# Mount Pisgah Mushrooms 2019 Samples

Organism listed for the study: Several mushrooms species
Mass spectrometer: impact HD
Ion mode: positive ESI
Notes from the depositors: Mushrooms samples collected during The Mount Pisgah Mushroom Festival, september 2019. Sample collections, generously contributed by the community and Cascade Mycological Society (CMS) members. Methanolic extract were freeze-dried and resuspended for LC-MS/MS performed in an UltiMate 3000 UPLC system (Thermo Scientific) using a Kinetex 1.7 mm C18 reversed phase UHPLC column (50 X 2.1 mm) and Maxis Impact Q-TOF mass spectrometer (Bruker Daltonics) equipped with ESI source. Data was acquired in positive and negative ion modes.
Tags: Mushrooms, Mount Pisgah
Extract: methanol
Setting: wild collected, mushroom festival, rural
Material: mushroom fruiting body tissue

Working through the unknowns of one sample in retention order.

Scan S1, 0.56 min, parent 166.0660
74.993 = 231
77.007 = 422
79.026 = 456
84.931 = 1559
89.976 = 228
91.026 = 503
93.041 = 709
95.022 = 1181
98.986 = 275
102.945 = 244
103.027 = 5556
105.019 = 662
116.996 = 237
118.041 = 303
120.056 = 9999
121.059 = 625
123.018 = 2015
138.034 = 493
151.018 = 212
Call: Not annotated.

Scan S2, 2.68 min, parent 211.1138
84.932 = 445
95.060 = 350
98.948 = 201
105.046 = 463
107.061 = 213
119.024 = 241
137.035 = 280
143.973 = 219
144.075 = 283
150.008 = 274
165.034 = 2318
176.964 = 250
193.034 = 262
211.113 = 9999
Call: No confident match or formula.

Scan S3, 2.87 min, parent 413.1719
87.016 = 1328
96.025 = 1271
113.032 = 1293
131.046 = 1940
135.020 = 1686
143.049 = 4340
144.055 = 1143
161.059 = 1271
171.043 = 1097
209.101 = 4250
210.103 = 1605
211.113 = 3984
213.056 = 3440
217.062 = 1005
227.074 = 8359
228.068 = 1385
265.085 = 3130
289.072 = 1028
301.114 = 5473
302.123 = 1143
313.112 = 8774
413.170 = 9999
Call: Tentative composition C22H25N2O6+. A better scan would help confirm this.

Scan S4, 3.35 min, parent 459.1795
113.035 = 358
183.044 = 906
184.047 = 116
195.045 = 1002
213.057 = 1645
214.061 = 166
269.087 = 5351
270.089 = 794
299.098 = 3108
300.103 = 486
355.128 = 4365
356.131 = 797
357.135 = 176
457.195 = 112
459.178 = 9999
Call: Not annotated.

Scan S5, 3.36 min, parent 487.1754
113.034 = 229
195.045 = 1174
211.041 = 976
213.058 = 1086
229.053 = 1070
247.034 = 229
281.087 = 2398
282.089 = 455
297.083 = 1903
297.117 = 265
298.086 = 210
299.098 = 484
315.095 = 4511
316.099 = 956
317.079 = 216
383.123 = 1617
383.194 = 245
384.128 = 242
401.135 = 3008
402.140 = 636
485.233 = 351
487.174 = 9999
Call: Formula candidates: C21H31N2O9S+ 0.13. Fragments with one fitting formula: 113.034 C4H5N2O2+.

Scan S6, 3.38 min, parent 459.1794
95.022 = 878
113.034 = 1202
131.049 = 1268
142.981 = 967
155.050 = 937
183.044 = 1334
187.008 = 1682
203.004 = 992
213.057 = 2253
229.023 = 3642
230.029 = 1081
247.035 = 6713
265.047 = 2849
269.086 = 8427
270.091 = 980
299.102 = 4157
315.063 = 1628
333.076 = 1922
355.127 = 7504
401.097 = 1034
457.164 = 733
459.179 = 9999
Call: Formula candidates: C19H28N6NaO4S+ 0.49. Fragments with one fitting formula: 113.034 C4H5N2O2+.

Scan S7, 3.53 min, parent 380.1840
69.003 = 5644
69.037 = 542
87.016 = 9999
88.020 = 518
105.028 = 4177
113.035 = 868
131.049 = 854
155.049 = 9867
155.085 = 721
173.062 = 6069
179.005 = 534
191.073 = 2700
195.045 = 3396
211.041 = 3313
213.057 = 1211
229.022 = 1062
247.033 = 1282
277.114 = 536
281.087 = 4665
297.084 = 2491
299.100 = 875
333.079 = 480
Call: Fragments with one fitting formula: 155.085 C12H11+, 113.035 C4H5N2O2+.

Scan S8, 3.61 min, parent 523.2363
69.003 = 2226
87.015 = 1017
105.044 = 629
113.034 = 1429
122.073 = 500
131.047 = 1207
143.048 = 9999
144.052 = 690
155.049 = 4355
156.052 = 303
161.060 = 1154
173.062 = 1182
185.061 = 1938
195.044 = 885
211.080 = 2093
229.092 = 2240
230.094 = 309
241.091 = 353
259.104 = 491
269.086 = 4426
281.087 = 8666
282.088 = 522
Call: Fragments with one fitting formula: 113.034 C4H5N2O2+, 105.044 C6H5N2+.

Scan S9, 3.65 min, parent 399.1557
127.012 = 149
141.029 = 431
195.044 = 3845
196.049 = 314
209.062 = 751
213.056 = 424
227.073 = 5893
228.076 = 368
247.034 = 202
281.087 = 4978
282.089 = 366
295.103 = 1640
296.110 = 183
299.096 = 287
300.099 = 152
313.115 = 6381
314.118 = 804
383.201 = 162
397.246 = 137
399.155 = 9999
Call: Tentative composition C21H23N2O6+. A better scan would help confirm this.

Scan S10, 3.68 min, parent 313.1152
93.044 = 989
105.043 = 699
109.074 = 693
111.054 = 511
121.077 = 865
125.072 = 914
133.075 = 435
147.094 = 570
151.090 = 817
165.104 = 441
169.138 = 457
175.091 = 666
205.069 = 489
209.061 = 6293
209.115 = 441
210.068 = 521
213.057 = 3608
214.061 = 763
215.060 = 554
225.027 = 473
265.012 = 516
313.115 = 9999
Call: Fragments with one fitting formula: 125.072 C6H9N2O+, 93.044 C5H5N2+.

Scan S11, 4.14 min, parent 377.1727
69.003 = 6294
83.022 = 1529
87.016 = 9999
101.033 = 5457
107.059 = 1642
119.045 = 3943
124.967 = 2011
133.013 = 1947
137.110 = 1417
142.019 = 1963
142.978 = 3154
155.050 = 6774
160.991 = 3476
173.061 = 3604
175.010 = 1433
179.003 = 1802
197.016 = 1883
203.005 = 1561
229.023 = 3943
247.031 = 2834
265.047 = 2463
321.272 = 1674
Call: Unassigned.

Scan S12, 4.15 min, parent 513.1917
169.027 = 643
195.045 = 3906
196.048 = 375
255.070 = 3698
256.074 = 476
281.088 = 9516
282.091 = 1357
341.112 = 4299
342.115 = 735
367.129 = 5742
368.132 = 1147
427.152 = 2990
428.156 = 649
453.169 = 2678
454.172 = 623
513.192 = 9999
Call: Formula candidates: C23H33N2O9S+ 0.13. Mass differences fit C2H4O2 to 453.169.

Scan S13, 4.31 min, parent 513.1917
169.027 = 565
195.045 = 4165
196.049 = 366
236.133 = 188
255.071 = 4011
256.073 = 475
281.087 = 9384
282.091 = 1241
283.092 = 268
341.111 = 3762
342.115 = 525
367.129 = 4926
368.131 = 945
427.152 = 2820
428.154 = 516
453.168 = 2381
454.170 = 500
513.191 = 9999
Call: Formula candidates: C23H33N2O9S+ 0.14. Mass differences fit C2H4O2 to 453.168.

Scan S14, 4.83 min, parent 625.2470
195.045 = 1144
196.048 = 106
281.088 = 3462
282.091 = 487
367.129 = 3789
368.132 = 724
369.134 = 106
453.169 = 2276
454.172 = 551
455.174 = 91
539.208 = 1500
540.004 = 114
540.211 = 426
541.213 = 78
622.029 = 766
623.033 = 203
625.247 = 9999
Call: Tentative composition C30H41O14+. A better scan would help confirm this.

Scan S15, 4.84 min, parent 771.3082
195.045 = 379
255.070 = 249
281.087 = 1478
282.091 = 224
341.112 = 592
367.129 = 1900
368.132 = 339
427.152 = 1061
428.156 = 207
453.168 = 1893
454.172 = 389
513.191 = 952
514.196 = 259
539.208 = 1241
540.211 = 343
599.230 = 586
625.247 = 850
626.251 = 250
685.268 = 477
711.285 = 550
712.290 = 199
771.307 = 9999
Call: Mass differences fit C2H4O2 to 711.285, C6H10O4 to 625.247.

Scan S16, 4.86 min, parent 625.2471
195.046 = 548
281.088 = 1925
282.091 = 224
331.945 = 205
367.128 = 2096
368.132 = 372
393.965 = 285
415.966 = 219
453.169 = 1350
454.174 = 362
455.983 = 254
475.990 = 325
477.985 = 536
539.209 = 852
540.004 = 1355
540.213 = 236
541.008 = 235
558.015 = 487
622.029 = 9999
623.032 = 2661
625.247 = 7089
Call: Tentative composition C30H41O14+. A better scan would help confirm this. Much of the strong signal is not assigned to this ion.

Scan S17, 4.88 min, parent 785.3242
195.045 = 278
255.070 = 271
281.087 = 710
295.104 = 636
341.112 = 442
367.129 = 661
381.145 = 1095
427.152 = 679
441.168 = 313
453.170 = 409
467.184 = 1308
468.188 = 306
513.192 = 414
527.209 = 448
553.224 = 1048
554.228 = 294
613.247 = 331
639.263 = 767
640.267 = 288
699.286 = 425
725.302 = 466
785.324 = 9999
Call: Mass differences fit C2H4O2 to 725.302, C6H10O4 to 639.263.

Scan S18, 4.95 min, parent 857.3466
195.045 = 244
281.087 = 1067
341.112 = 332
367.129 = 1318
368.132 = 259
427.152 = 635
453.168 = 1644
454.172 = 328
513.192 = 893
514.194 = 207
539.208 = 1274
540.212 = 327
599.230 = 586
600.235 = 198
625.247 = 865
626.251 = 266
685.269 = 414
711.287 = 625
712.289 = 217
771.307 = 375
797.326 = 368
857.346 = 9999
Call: Mass differences fit C2H4O2 to 797.326, C6H10O4 to 711.287.

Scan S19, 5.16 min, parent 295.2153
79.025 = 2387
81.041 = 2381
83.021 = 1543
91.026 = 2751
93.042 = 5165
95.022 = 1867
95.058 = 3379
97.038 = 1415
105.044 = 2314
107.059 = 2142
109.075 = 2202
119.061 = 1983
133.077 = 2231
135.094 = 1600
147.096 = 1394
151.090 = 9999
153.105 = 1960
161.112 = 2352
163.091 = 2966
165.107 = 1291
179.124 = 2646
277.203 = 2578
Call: Mass differences fit H2O to 277.203. Fragments with one fitting formula: 119.061 C7H7N2+, 109.075 C6H9N2+, 105.044 C6H5N2+.

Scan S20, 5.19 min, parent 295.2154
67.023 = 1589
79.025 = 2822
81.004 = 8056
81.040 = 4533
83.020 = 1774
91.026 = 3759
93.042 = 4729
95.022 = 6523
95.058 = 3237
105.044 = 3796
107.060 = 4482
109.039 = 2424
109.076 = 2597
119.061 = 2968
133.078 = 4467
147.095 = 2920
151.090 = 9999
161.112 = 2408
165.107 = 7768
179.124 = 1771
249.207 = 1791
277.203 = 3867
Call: Mass differences fit H2O to 277.203. Fragments with one fitting formula: 119.061 C7H7N2+, 109.076 C6H9N2+, 107.060 C6H7N2+.

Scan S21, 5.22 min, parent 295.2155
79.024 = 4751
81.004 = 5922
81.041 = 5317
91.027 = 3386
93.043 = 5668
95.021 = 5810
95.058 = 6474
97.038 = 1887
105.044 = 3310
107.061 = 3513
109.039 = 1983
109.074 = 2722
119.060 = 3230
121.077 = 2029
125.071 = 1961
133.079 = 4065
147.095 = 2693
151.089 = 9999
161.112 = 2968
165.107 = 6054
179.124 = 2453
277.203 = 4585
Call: Fragments with one fitting formula: 119.060 C7H7N2+, 107.061 C6H7N2+.

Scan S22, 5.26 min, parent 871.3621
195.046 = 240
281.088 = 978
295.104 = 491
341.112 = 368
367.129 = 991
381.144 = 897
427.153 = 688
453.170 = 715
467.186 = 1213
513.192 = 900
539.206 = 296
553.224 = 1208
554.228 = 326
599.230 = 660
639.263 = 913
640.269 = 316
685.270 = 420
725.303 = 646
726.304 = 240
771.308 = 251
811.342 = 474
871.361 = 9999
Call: Mass differences fit C2H4O2 to 811.342, C6H10O4 to 725.303.
